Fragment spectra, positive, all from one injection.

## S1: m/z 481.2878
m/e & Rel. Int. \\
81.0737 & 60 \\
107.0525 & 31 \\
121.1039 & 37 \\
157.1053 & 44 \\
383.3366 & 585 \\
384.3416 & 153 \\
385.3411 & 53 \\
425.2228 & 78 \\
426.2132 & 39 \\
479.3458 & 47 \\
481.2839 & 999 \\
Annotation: Tentative composition C32H37N2O2+. This scan alone may not settle the call. Retention 496 s.

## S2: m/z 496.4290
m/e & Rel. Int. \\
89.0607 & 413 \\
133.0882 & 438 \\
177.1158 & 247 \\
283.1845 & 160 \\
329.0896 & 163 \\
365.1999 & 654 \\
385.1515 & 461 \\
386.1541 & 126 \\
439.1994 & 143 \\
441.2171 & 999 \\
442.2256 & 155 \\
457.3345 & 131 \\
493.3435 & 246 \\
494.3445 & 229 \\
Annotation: Small ions: 89.0607 C4H9O2+. Often a marker: 89.0607 (polyethylene glycol unit); isomers are possible. Retention 487 s.

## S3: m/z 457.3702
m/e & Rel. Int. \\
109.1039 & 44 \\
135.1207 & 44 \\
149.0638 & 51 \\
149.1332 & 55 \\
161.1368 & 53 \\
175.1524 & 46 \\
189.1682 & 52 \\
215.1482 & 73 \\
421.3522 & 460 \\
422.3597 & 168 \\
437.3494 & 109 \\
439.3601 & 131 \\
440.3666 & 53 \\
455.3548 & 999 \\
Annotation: Neutral losses: H2O to 439.3601, 2 H2O to 421.3522. Tentative formulas, best first: C30H49O3+ (score 0.89, explains 59%). Assuming C30H49O3+: assigned ions: 439.3601 C30H47O2+, 421.3522 C30H45O+, 149.1332 C11H17+. Retention 486 s.

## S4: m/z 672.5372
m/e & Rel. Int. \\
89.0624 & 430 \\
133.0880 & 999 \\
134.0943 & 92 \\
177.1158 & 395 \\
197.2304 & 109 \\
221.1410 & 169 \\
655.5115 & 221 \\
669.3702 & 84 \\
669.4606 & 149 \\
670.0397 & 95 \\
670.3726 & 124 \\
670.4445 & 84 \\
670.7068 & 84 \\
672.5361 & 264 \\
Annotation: Neutral losses: NH3 to 655.5115. Retention 470 s.

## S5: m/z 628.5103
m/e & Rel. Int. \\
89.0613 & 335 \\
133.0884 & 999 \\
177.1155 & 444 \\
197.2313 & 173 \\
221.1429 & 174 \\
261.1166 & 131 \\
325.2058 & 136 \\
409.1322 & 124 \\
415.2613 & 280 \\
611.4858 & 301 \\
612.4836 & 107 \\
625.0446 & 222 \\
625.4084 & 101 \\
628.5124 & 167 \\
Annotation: Neutral losses: NH3 to 611.4858. Small ions: 89.0613 C4H9O2+. Often a marker: 89.0613 (polyethylene glycol unit); isomers are possible. Retention 471 s.

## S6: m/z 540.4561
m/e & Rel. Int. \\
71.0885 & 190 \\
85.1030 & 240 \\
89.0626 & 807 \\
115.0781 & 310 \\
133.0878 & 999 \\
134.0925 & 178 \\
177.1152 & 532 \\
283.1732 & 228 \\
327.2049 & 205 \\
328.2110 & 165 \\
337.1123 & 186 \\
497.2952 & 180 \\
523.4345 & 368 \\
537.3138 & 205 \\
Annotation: Neutral losses: NH3 to 523.4345. Small ions: 85.1030 C6H13+. Retention 487 s.

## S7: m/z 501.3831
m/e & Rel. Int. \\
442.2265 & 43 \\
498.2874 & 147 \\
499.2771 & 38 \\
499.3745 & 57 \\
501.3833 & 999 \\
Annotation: Tentative composition C26H54NaO7+. This ion alone may not settle the call. Retention 491 s.

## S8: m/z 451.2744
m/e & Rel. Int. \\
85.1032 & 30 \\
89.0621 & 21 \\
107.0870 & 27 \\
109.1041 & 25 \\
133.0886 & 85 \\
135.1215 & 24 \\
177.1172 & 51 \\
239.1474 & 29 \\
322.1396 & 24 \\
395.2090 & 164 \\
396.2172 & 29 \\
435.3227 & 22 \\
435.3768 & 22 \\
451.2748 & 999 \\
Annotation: Small ions: 107.0870 C8H11+, 85.1032 C6H13+. Retention 474 s.

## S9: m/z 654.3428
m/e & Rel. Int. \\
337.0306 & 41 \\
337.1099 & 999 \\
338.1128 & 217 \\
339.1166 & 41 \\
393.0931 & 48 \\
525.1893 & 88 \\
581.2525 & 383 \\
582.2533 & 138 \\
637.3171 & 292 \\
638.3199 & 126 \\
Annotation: Neutral losses: NH3 to 637.3171. Tentative formulas, best first: C33H53NO10P+ (score 0.28, explains 93%); C38H49NNaO7+ (score 0.13, explains 93%); C35H48N3O9+ (score 0.12, explains 91%). Retention 499 s.

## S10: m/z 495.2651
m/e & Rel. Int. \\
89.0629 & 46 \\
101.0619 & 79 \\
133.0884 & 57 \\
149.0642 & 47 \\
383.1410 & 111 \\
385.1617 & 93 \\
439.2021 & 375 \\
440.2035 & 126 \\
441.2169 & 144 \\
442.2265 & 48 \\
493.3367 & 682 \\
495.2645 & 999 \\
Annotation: Tentative composition C30H40O4P+. This scan alone may not settle the call. Retention 485 s.

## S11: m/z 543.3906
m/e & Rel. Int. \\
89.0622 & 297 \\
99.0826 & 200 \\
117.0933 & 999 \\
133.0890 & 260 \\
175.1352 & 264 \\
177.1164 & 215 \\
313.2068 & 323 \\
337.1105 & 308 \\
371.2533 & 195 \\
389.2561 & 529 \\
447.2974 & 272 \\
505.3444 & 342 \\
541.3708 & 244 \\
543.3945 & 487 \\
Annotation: Small ions: 117.0933 C6H13O2+, 99.0826 C6H11O+. Retention 477 s.

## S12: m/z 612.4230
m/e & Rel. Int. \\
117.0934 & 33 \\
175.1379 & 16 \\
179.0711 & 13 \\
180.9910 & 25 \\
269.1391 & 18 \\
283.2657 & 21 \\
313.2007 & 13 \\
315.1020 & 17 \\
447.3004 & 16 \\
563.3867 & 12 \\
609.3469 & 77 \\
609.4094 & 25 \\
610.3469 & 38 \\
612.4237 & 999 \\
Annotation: Small ions: 117.0934 C6H13O2+. Retention 503 s.

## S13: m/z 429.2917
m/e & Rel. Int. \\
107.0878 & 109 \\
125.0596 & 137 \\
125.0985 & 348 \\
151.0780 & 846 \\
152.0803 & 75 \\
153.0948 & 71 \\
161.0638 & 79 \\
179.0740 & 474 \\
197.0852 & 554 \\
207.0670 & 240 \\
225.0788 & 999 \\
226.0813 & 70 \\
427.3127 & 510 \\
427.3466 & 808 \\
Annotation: Small ions: 125.0985 C8H13O+, 107.0878 C8H11+. Retention 473 s.

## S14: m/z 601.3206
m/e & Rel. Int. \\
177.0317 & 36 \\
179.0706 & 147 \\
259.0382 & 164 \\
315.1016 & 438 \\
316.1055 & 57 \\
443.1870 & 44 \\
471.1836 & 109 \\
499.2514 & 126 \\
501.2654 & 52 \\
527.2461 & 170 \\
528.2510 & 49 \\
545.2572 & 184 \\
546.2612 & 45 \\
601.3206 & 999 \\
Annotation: Likely formula C28H51O10P ([M+Na]+, ion C28H51NaO10P+). This scan alone may not settle the call. Retention 495 s.
Assigned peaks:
- m/z 527.2461 C24H41NaO9P+
- m/z 545.2572 C24H43NaO10P+
- m/z 601.3206 precursor

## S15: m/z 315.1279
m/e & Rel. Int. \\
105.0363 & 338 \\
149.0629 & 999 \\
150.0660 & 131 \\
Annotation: Tentative formulas, best first: C16H19N4OS+ (score 0.48, explains 100%). Retention 478 s.

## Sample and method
Organism: Homo sapiens
Instrument: maXis
Preparation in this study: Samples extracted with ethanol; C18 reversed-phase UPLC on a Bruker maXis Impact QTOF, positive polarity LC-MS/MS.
Method: C18 RP-UPLC maXis Impact positive mode
Clinical group: healthy late preterm infant
Material: feces
